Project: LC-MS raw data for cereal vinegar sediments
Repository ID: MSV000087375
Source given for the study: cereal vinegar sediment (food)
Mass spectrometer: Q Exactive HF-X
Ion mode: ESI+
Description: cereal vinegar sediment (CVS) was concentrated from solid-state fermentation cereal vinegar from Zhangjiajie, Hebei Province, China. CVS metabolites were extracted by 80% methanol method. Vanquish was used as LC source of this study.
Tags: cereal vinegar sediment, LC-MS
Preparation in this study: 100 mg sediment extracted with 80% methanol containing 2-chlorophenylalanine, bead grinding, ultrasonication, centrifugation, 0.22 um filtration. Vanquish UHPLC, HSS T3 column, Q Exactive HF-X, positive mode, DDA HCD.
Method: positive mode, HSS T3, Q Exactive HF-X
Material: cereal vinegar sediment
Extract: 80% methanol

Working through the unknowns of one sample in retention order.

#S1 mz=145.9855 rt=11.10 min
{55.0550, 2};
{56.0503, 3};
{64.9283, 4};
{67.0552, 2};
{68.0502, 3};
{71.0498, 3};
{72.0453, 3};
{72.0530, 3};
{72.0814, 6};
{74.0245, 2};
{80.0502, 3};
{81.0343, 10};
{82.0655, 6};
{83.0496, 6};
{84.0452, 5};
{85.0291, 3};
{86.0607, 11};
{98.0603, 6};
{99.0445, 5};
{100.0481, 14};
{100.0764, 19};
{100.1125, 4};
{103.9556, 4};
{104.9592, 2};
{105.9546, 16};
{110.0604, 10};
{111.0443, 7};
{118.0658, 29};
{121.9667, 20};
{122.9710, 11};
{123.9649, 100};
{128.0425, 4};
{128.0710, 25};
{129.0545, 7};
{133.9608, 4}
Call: No annotation.

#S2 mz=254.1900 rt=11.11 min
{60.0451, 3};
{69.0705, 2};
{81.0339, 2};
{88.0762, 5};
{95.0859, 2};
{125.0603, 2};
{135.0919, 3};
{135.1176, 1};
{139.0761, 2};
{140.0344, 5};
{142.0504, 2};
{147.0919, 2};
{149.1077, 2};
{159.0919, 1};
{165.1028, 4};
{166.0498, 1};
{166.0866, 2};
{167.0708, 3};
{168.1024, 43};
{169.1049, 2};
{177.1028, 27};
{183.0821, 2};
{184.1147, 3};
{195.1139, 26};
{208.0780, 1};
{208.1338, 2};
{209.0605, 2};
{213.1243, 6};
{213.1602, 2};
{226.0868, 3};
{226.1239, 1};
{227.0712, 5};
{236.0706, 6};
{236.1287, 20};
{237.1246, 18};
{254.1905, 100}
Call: Unassigned.

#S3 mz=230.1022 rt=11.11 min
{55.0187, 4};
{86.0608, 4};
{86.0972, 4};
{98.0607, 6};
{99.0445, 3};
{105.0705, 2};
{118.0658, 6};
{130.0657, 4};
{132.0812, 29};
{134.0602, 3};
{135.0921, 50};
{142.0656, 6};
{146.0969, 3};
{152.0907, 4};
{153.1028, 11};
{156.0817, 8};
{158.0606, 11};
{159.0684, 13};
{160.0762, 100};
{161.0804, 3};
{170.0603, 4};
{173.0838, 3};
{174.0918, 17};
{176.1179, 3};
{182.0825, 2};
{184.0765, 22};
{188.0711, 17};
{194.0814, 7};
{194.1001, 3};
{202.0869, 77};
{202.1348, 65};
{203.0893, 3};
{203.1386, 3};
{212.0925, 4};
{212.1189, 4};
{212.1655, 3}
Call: Ion formula probably C10H16NO5+.

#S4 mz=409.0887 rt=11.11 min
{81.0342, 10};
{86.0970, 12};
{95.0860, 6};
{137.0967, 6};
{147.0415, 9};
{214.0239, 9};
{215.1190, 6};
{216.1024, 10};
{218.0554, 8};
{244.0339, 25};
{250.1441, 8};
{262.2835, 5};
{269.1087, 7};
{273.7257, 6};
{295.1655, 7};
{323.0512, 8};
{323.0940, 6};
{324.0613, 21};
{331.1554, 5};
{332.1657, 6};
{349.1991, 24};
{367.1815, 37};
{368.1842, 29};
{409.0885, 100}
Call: Fragments with one fitting formula: 137.0967 C9H13O+, 95.0860 C7H11+, 86.0970 C5H12N+, 81.0342 C5H5O+.

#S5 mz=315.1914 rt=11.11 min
{69.0707, 10} <C5H9+>;
{86.0972, 100} <C5H12N+>;
{107.0499, 6} <C7H7O+>;
{109.0285, 7} <C6H5O2+>;
{120.0813, 30} <C8H10N+>;
{121.0649, 6} <C8H9O+>;
{132.1024, 56} <C6H14NO2+>;
{156.1024, 35} <C8H14NO2+>;
{178.0867, 8};
{183.1127, 9} <C9H15N2O2+>;
{190.1226, 32} <C12H16NO+>;
{200.1078, 13} <C13H14NO+>;
{204.1003, 6};
{224.1126, 6};
{227.1185, 10} <C14H15N2O+ loss of CH12O4>;
{228.1017, 10};
{233.0446, 12};
{234.0435, 6};
{251.0717, 18};
{252.0559, 29};
{255.0650, 14};
{255.1120, 9};
{267.1711, 11} <C14H23N2O3+ loss of CH4O2>;
{269.0822, 26};
{269.1279, 16};
{270.0641, 16};
{270.1125, 16};
{270.1463, 9};
{283.0966, 5};
{287.0929, 5};
{287.1385, 10};
{297.0758, 21};
{297.1238, 10};
{298.1080, 9};
{298.1430, 7};
{306.1479, 6}
Call: Ion formula probably C15H27N2O5+. Confidence 0.52.

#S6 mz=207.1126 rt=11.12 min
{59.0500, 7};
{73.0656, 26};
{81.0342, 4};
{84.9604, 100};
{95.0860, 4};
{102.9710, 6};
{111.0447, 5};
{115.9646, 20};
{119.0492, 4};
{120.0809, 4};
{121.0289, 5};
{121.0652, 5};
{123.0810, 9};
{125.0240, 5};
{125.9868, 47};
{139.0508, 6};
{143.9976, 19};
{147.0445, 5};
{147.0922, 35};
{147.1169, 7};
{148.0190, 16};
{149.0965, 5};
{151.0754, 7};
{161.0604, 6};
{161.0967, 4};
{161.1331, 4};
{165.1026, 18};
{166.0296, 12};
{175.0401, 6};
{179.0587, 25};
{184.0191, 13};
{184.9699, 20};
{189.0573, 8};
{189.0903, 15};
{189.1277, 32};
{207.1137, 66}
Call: Composition C11H15N2O2+; not identified further. This ion alone may not settle the call. Much of the strong signal is not assigned to this ion.

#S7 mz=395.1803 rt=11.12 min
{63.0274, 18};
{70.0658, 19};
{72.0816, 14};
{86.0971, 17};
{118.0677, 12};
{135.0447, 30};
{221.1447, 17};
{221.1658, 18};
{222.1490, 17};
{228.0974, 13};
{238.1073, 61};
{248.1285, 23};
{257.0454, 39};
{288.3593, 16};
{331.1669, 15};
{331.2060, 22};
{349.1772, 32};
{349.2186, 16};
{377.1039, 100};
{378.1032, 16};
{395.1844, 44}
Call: Losses from the precursor: CH2O2 to 349.1772, CH2O2 + H2O to 331.1669. Fragments with one fitting formula: 86.0971 C5H12N+, 70.0658 C4H8N+.

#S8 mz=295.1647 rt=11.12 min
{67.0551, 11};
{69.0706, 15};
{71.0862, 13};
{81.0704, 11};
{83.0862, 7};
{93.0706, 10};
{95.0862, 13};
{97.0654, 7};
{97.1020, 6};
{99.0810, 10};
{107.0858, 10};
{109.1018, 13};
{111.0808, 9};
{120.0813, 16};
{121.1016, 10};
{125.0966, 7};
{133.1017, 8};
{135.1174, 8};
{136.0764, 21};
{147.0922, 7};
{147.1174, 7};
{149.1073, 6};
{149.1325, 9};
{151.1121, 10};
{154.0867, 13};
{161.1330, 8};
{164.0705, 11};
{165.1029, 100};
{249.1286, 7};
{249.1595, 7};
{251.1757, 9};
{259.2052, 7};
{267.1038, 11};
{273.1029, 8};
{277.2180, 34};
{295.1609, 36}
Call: Fragments with one fitting formula: 165.1029 C9H13N2O+, 161.1330 C12H17+, 154.0867 C8H12NO2+, 151.1121 C10H15O+, 147.1174 C11H15+, 147.0922 C9H11N2+, 136.0764 C8H10NO+, 135.1174 C10H15+, 133.1017 C10H13+, 125.0966 C8H13O+, 121.1016 C9H13+, 120.0813 C8H10N+, 111.0808 C7H11O+, 109.1018 C8H13+, 107.0858 C8H11+, 99.0810 C6H11O+, 97.1020 C7H13+, 97.0654 C6H9O+, 95.0862 C7H11+, 93.0706 C7H9+, 83.0862 C6H11+, 81.0704 C6H9+, 71.0862 C5H11+, 69.0706 C5H9+.

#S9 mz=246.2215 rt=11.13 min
{69.0705, 6} <C5H9+>;
{70.0660, 20} <C4H8N+>;
{71.0691, 7};
{72.0814, 4} <C4H10N+>;
{86.0972, 98} <C5H12N+>;
{87.1004, 3};
{95.0131, 5};
{98.9849, 3};
{107.0494, 3};
{108.0452, 3};
{109.0287, 3};
{120.0814, 18} <C8H10N+>;
{121.0649, 3};
{121.0848, 12};
{124.0876, 10};
{132.1025, 31};
{174.1273, 3};
{176.9722, 9};
{178.1598, 53} <C12H20N+ loss of C5H8>;
{184.0938, 3};
{184.2061, 3};
{187.0757, 3};
{200.0716, 4};
{200.1082, 13};
{200.1269, 3};
{200.1650, 55};
{201.1680, 3};
{204.0748, 9};
{204.1023, 8};
{218.1174, 3};
{218.1377, 4};
{219.1493, 4};
{228.0662, 3};
{228.1023, 4};
{229.1444, 6};
{246.2217, 100} <precursor>
Call: Ion formula probably C17H28N+. Confidence 0.80.

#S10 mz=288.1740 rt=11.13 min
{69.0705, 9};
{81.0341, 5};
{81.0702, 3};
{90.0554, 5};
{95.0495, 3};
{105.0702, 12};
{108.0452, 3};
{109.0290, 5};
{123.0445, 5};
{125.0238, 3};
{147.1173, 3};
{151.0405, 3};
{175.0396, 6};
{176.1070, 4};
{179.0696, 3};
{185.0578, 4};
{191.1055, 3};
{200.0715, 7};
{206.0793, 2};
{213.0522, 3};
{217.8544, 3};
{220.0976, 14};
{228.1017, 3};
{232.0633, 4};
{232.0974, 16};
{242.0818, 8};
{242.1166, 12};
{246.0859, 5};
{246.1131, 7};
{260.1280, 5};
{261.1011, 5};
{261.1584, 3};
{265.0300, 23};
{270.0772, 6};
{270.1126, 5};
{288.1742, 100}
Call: Fragments with one fitting formula: 147.1173 C11H15+, 105.0702 C8H9+, 95.0495 C6H7O+, 90.0554 C3H8NO2+, 81.0702 C6H9+, 81.0341 C5H5O+, 69.0705 C5H9+.

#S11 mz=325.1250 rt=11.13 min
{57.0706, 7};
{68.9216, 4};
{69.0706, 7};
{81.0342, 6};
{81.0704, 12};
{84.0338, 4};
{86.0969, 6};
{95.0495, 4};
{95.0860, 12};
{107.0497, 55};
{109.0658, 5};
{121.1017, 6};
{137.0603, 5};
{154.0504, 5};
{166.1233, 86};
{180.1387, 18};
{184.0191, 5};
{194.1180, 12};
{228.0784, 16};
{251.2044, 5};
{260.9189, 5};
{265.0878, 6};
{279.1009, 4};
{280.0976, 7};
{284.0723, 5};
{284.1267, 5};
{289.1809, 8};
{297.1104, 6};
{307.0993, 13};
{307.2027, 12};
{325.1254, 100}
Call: Fragments with one fitting formula: 137.0603 C8H9O2+, 121.1017 C9H13+, 107.0497 C7H7O+, 95.0860 C7H11+, 95.0495 C6H7O+, 86.0969 C5H12N+, 81.0704 C6H9+, 81.0342 C5H5O+, 69.0706 C5H9+, 57.0706 C4H9+. Ranked ion formulas (unconfirmed): C12H25N2O4S2+ (62% of fragment height).

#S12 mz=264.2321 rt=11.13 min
{95.0864, 3};
{109.0292, 3};
{122.0967, 5} <C8H12N+>;
{218.1191, 3};
{219.1750, 100} <C15H23O+ loss of C2H7N>;
{220.1790, 6};
{222.9613, 5};
{246.1133, 8};
{247.1810, 40}
Call: Ion formula probably C17H30NO+. Confidence 0.66.

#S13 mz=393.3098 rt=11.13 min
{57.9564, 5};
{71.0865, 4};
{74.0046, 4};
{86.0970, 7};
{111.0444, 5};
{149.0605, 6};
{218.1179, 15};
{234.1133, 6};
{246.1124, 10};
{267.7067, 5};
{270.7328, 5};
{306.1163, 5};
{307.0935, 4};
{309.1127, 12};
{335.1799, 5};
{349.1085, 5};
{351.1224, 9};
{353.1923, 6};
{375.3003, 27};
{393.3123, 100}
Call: Ion formula probably C23H41N2O3+. A better scan would help confirm this.

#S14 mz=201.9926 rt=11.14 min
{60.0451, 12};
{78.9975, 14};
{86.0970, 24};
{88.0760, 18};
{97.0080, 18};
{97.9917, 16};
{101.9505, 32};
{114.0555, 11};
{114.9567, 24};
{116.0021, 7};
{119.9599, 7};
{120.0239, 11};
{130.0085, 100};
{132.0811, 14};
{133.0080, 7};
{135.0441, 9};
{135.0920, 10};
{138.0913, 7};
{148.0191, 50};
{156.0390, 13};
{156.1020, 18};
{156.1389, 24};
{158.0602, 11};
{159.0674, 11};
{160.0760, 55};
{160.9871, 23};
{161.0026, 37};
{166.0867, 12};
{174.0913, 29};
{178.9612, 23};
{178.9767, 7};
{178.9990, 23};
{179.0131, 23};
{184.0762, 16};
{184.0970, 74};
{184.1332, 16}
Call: Unknown.

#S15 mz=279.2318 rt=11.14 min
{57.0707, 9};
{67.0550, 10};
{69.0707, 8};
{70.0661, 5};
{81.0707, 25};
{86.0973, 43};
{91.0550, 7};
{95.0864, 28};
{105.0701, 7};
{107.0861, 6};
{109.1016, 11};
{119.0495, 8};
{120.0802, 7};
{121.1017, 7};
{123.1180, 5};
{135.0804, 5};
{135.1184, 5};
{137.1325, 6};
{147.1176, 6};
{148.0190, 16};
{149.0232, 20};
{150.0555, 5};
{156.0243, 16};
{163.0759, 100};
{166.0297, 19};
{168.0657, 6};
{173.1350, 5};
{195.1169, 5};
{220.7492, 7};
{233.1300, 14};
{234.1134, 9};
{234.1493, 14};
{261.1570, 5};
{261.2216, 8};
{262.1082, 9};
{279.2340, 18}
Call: Fragments with one fitting formula: 147.1176 C11H15+, 137.1325 C10H17+, 121.1017 C9H13+, 109.1016 C8H13+, 107.0861 C8H11+, 105.0701 C8H9+, 95.0864 C7H11+, 91.0550 C7H7+, 86.0973 C5H12N+, 81.0707 C6H9+, 69.0707 C5H9+, 67.0550 C5H7+.

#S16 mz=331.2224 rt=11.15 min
{55.0551, 4} <C4H7+>;
{69.0708, 3};
{72.0817, 36} <C4H10N+>;
{81.0707, 4};
{83.0858, 2};
{86.0972, 28} <C5H12N+>;
{95.0496, 3};
{97.0849, 2};
{105.0704, 2};
{120.0814, 9} <C8H10N+>;
{138.0919, 72} <C8H12NO+>;
{140.1076, 25} <C8H14NO+>;
{149.0601, 3};
{156.1027, 5} <C8H14NO2+>;
{166.0867, 11} <C9H12NO2+>;
{181.1344, 3};
{186.0919, 100};
{187.0575, 2};
{187.0758, 9};
{187.0950, 6};
{188.1081, 4};
{204.1024, 4};
{214.1236, 26} <C14H16NO+>;
{232.0976, 18};
{242.1163, 3};
{271.1027, 2};
{277.2167, 3};
{281.8210, 2};
{285.1599, 7};
{286.1073, 3};
{286.1438, 4};
{288.1599, 3};
{306.1382, 2};
{313.1562, 22};
{313.2143, 32} <C16H29N2O4+ loss of H2O>
Call: Ion formula probably C16H31N2O5+. Confidence 0.54.
